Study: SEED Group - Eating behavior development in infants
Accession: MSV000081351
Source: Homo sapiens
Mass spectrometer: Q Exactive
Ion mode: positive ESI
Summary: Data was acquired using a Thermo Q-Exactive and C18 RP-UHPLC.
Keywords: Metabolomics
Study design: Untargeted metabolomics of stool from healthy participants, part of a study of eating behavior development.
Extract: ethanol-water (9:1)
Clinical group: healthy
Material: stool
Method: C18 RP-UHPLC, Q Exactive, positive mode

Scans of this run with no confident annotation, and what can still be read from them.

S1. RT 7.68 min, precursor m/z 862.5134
DOMINANT at m/z 89.060 [C4H9O2+],95.085 [C7H11+],81.070 [C6H9+],365.321 [C27H41+],93.070 [C7H9+],121.101 [C9H13+],133.101,119.086 [C9H11+],67.054 [C5H7+],135.117 [C10H15+],131.086 [C10H11+],107.086 [C8H11+],91.054 [C7H7+],145.101 [C11H13+],87.044 [C4H7O2+],105.070 [C8H9+],161.133 [C12H17+],147.117 [C11H15+],79.054 [C6H7+],173.133 [C13H17+],159.117 [C12H15+],133.086,171.117 [C13H15+],185.133 [C14H17+],109.101 [C8H13+],117.070 [C9H9+],425.341 [C29H45O2+],149.133 [C11H17+],201.164 [C15H21+],157.101 [C12H13+],187.148 [C14H19+],199.148 [C15H19+].
INTERMEDIATE at m/z 175.148 [C13H19+],213.163 [C16H21+],143.085 [C11H11+],71.086 [C5H11+].
Assignment: Ion C43H76NO16+, likely [M+NH4]+ of C43H72O16; structure open. Estimated probability 0.81.

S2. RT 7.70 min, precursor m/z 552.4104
DOMINANT at m/z 171.138 [C10H19O2+],199.169 [C12H23O2+],143.107 [C8H15O2+].
INTERMEDIATE at m/z 89.060 [C4H9O2+],283.263 [C18H35O2+],133.086,71.086 [C5H11+],57.070 [C4H9+].
MINOR at m/z 95.085 [C7H11+],85.101 [C6H13+],81.070 [C6H9+],227.200 [C14H27O2+],87.044 [C4H7O2+],269.248 [C17H33O2+],200.173,172.142,284.266,73.029 [C3H5O2+],67.055 [C5H7+],177.112,69.070,59.050,73.065,115.075,83.085,144.110,491.335,55.055,109.101,270.251.
Assignment: Tentatively CCCCCCCCCC(=O)OCCOCCOCCOCCOCCOCCOC(=O)CCCCC or a related isomer (C28H54O9, [M+NH4]+). Estimated probability 0.52.
Possible structures for C28H54O9 [M+NH4]+ (probability): CCCCCCCCCC(=O)OCCOCCOCCOCCOCCOCCOC(=O)CCCCC 40% | CCCCCCCC(=O)OCCOCCOCCOCCOCCOCCOC(=O)CCCCCCC 4% | other 56%

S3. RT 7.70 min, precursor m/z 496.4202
DOMINANT at m/z 89.060,133.086.
INTERMEDIATE at m/z 71.086 [C5H11+],57.070 [C4H9+],85.101 [C6H13+],177.112.
MINOR at m/z 283.174 [C12H27O7+],479.394 [C26H55O7+ loss of NH3],73.065 [C4H9O+],97.101 [C7H13+],285.278,83.086,447.347,117.091,69.070,107.070,111.117,99.117,87.044.
Assignment: Tentatively 3,6,9,12,15,18-Hexaoxadotriacontan-1-ol, CCCCCCCCCCCCCCOCCOCCOCCOCCOCCOCCO or a related isomer (C26H54O7, [M+NH4]+). Class: Organooxygen compounds. Estimated probability 0.58.
Possible structures for C26H54O7 [M+NH4]+ (probability): 3,6,9,12,15,18-Hexaoxadotriacontan-1-ol, CCCCCCCCCCCCCCOCCOCCOCCOCCOCCOCCO 58% | other 42%

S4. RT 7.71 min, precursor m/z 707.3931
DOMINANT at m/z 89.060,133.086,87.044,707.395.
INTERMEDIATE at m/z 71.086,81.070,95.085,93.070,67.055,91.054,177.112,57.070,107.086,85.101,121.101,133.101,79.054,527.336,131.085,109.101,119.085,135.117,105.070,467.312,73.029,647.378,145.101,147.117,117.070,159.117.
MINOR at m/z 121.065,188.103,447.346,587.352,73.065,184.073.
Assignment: Fragments with one fitting formula: 159.117 C12H15+, 147.117 C11H15+, 145.101 C11H13+, 135.117 C10H15+, 131.085 C10H11+, 121.101 C9H13+, 121.065 C8H9O+, 119.085 C9H11+, 117.070 C9H9+, 109.101 C8H13+, 107.086 C8H11+, 105.070 C8H9+, 95.085 C7H11+, 93.070 C7H9+, 91.054 C7H7+, 89.060 C4H9O2+, 87.044 C4H7O2+, 85.101 C6H13+, 81.070 C6H9+, 79.054 C6H7+, 73.065 C4H9O+, 73.029 C3H5O2+, 71.086 C5H11+, 67.055 C5H7+, 57.070 C4H9+. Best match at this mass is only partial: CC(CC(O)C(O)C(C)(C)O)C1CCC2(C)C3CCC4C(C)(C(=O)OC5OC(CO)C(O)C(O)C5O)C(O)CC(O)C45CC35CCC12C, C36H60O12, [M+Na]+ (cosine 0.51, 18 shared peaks).

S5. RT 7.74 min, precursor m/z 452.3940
DOMINANT at m/z 89.060,133.086.
INTERMEDIATE at m/z 71.086 [C5H11+],57.070 [C4H9+],98.984,85.101 [C6H13+],435.368 [C24H51O6+ loss of NH3],239.149 [C10H23O6+].
MINOR at m/z 177.112,97.101 [C7H13+],151.096,83.086,73.065,111.117,69.070,285.278,107.070,195.123,447.347.
Assignment: Tentatively CCCCCCCCCCCCCCOCCOCCOCCOCCOCCO or a related isomer (C24H50O6, [M+NH4]+). Class: Organooxygen compounds. Estimated probability 0.55.
Possible structures for C24H50O6 [M+NH4]+ (probability): CCCCCCCCCCCCCCOCCOCCOCCOCCOCCO 55% | other 45%

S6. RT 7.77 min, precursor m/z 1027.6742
DOMINANT at m/z 89.060 [C4H9O2+],87.044 [C4H7O2+],133.086.
INTERMEDIATE at m/z 67.055 [C5H7+],81.070 [C6H9+],79.054 [C6H7+],91.054 [C7H7+],117.070 [C9H9+],95.085 [C7H11+],71.086 [C5H11+],119.085 [C9H11+],93.070 [C7H9+],105.070 [C8H9+],107.086 [C8H11+].
MINOR at m/z 131.085 [C10H11+],145.101 [C11H13+],129.070 [C10H9+],121.101 [C9H13+],177.112 [C8H17O4+],73.029 [C3H5O2+],57.070 [C4H9+],159.117 [C12H15+],1027.671 [C50H100NaO19+ (precursor)],188.103,131.070 [C6H11O3+],85.101 [C6H13+],109.101 [C8H13+],135.117 [C10H15+],155.085 [C12H11+],171.117 [C13H15+],181.101 [C14H13+],149.096 [C10H13O+],73.065 [C4H9O+],925.771,945.583,157.102 [C12H13+].
Assignment: Ion C50H100NaO19+, likely [M+Na]+ of C50H100O19; structure open. Another ion of the same compound would help confirm this. Estimated probability 0.84.

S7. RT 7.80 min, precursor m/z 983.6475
DOMINANT at m/z 89.060 [C4H9O2+],87.044 [C4H7O2+],133.086,81.070 [C6H9+],119.086 [C9H11+],91.054 [C7H7+],983.644 [C48H96NaO18+ (precursor)].
INTERMEDIATE at m/z 93.070 [C7H9+],95.085 [C7H11+],67.055 [C5H7+],107.086 [C8H11+],105.070 [C8H9+],71.086 [C5H11+],121.101 [C9H13+],131.085 [C10H11+],79.054 [C6H7+],145.101 [C11H13+],133.101,177.112 [C8H17O4+],129.070 [C10H9+],121.065 [C8H9O+],284.266,85.101 [C6H13+],117.070 [C9H9+],57.070 [C4H9+],159.117 [C12H15+].
MINOR at m/z 109.101 [C8H13+],135.117 [C10H15+],147.116 [C11H15+],161.133 [C12H17+],169.101 [C13H13+],143.086 [C11H11+],149.096 [C10H13O+],69.070 [C5H9+],71.049 [C4H7O+],171.117 [C13H15+].
Assignment: Ion C48H96NaO18+, likely [M+Na]+ of C48H96O18; structure open. Another ion of the same compound would help confirm this. Estimated probability 0.86.

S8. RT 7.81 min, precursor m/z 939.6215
DOMINANT at m/z 939.621 [C46H92NaO17+ (precursor)],89.060 [C4H9O2+].
INTERMEDIATE at m/z 133.086,87.044 [C4H7O2+],283.263 [C18H35O2+],284.266.
MINOR at m/z 285.268,67.055 [C5H7+],91.054 [C7H7+],117.070 [C9H9+],71.086 [C5H11+],93.070 [C7H9+],683.381 [C30H60NaO15+],447.333 [C24H47O7+],95.085 [C7H11+],276.775,121.101 [C9H13+],232.731,98.899,85.101 [C6H13+],90.062,57.070 [C4H9+],119.087,105.070 [C8H9+],77.077.
Assignment: Tentatively CCCCCCCCCCCCCCCC(=O)OCCOCCOCCOCCOCCOCCOCCOCCOCCOCCOCCOCCOCCOCCOCCO or a related isomer (C46H92O17, [M+Na]+). Another ion of the same compound would help confirm this. Estimated probability 0.66.

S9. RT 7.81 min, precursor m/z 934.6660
DOMINANT at m/z 283.263 [C18H35O2+].
INTERMEDIATE at m/z 89.060 [C4H9O2+],133.086.
MINOR at m/z 284.266,87.044 [C4H7O2+],177.112.
Assignment: Likely CCCCCCCCCCCCCCCC(=O)OCCOCCOCCOCCOCCOCCOCCOCCOCCOCCOCCOCCOCCOCCOCCO or a close isomer (C46H92O17, [M+NH4]+). Estimated probability 0.71.
Possible structures for C46H92O17 [M+NH4]+ (probability): CCCCCCCCCCCCCCCC(=O)OCCOCCOCCOCCOCCOCCOCCOCCOCCOCCOCCOCCOCCOCCOCCO 71% | other 29%

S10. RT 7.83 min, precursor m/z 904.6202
DOMINANT at m/z 283.263 [C18H35O2+].
INTERMEDIATE at m/z 89.060 [C4H9O2+],133.086,103.039 [C4H7O3+].
MINOR at m/z 87.044 [C4H7O2+],284.266,131.070,177.112,95.086,81.070,57.070.
Assignment: Ion C44H90NO17+, likely [M+NH4]+ of C44H86O17; structure open. Estimated probability 0.89.
Possible structures for C44H86O17 [M+NH4]+ (probability): CCCCCCCCCCCCCCCC(=O)OCCOCCOCCOCCOCCOCCOCCOCCOCCOCCOCCOCCOCCOCC(=O)O (in silico) 19% | other 81%

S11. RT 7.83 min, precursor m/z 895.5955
DOMINANT at m/z 895.597 [C44H88NaO16+ (precursor)].
INTERMEDIATE at m/z 89.060 [C4H9O2+],284.266.
MINOR at m/z 133.086,285.270,81.070 [C6H9+],87.044 [C4H7O2+],71.086 [C5H11+],93.070 [C7H9+],107.086 [C8H11+],286.272,639.358 [C28H56NaO14+],121.101 [C9H13+],133.101,119.085 [C9H11+],131.086 [C10H11+],283.263 [C18H35O2+],616.979,105.070 [C8H9+],67.055 [C5H7+],395.840,652.269,684.612,637.070,79.054 [C6H7+],73.065 [C4H9O+],230.265.
Assignment: Tentatively CCCCCCCCCCCCCCCC(=O)OCCOCCOCCOCCOCCOCCOCCOCCOCCOCCOCCOCCOCCOCCO or a related isomer (C44H88O16, [M+Na]+). Another ion of the same compound would help confirm this. Estimated probability 0.58.

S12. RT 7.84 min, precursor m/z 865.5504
DOMINANT at m/z 89.060 [C4H9O2+],865.551 [C42H82NaO16+ (precursor)],87.044 [C4H7O2+],133.086.
INTERMEDIATE at m/z 81.070 [C6H9+],95.086 [C7H11+],79.054 [C6H7+],93.070 [C7H9+],131.085 [C10H11+],91.054 [C7H7+],105.070 [C8H9+],71.086 [C5H11+],67.055 [C5H7+],133.101,117.070 [C9H9+],177.112 [C8H17O4+],275.110 [C10H20NaO7+],119.086 [C9H11+],85.101 [C6H13+],109.101 [C8H13+],57.070 [C4H9+],159.117 [C12H15+],121.101 [C9H13+],171.117 [C13H15+],69.070 [C5H9+],117.091 [C6H13O2+],107.085 [C8H11+],73.029 [C3H5O2+],59.050 [C3H7O+],73.065 [C4H9O+],447.346,135.117 [C10H15+].
MINOR at m/z 121.065 [C8H9O+],173.133 [C13H17+],131.070 [C6H11O3+],145.102 [C11H13+].
Assignment: Ion C42H82NaO16+, likely [M+Na]+ of C42H82O16; structure open. Another ion of the same compound would help confirm this. Estimated probability 0.90.

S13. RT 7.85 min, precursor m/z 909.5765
DOMINANT at m/z 89.060 [C4H9O2+],133.086,87.044 [C4H7O2+].
INTERMEDIATE at m/z 71.086 [C5H11+],93.070 [C7H9+],95.085 [C7H11+],79.054 [C6H7+],91.054 [C7H7+],81.070 [C6H9+],67.055 [C5H7+],105.070 [C8H9+],135.117 [C10H15+],131.086 [C10H11+],107.085 [C8H11+],109.101 [C8H13+],119.085 [C9H11+],133.101,57.070 [C4H9+],177.112 [C8H17O4+],85.101 [C6H13+],55.055 [C4H7+],121.101 [C9H13+].
MINOR at m/z 145.101 [C11H13+],171.117 [C13H15+],117.070 [C9H9+],159.117 [C12H15+],173.132 [C13H17+],147.117 [C11H15+],161.133 [C12H17+],73.029 [C3H5O2+],447.346,131.071 [C6H11O3+],69.070 [C5H9+],129.070 [C10H9+],909.571 [C44H86NaO17+ (precursor)],247.205 [C17H27O+].
Assignment: Ion C44H86NaO17+, likely [M+Na]+ of C44H86O17; structure open. Another ion of the same compound would help confirm this. Estimated probability 0.82.

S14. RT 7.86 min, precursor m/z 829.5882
DOMINANT at m/z 283.263 [C18H35O2+].
INTERMEDIATE at m/z 89.060 [C4H9O2+],133.086.
MINOR at m/z 284.266,87.044 [C4H7O2+],59.050,177.112,57.070,71.086.
Assignment: Tentatively CCCCCCCCCCCCCCCC(=O)OCCOCCOCCOCCOCCOCCOCCOCCOCCOCCOCCOCCOCCO or a related isomer (C42H84O15, [M+H]+). Estimated probability 0.66.
Possible structures for C42H84O15 [M+H]+ (probability): CCCCCCCCCCCCCCCC(=O)OCCOCCOCCOCCOCCOCCOCCOCCOCCOCCOCCOCCOCCO 66% | other 34%

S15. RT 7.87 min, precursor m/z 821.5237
DOMINANT at m/z 821.524 [C40H78NaO15+ (precursor)],89.060 [C4H9O2+],133.086,87.044 [C4H7O2+].
INTERMEDIATE at m/z 71.086 [C5H11+],81.070 [C6H9+],275.110 [C10H20NaO7+],95.086 [C7H11+],85.101 [C6H13+],59.050 [C3H7O+],57.070 [C4H9+],133.102,93.070 [C7H9+],121.101 [C9H13+],67.055 [C5H7+],79.054 [C6H7+],73.029 [C3H5O2+],91.054 [C7H7+],109.101 [C8H13+],177.112 [C8H17O4+].
MINOR at m/z 107.086 [C8H11+],131.070 [C6H11O3+],145.101 [C11H13+],105.070 [C8H9+],363.165 [C16H27O9+],119.086 [C9H11+],131.086 [C10H11+],117.070 [C9H9+],188.103,121.065 [C8H9O+],447.348 [C28H47O4+],135.117 [C10H15+],210.116,231.084 [C8H16NaO6+],73.065 [C4H9O+],117.091 [C6H13O2+].
Assignment: Ion C40H78NaO15+, likely [M+Na]+ of C40H78O15; structure open. Another ion of the same compound would help confirm this. Estimated probability 0.88.

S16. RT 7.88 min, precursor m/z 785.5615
DOMINANT at m/z 283.263 [C18H35O2+].
INTERMEDIATE at m/z 89.060 [C4H9O2+],133.086.
MINOR at m/z 284.266,87.044,177.112,57.070.
Assignment: Likely CCCCCCCCCCCCCCCC(=O)OCCOCCOCCOCCOCCOCCOCCOCCOCCOCCOCCOCCO or a close isomer (C40H80O14, [M+H]+). Estimated probability 0.72.
Possible structures for C40H80O14 [M+H]+ (probability): CCCCCCCCCCCCCCCC(=O)OCCOCCOCCOCCOCCOCCOCCOCCOCCOCCOCCOCCO 72% | other 28%
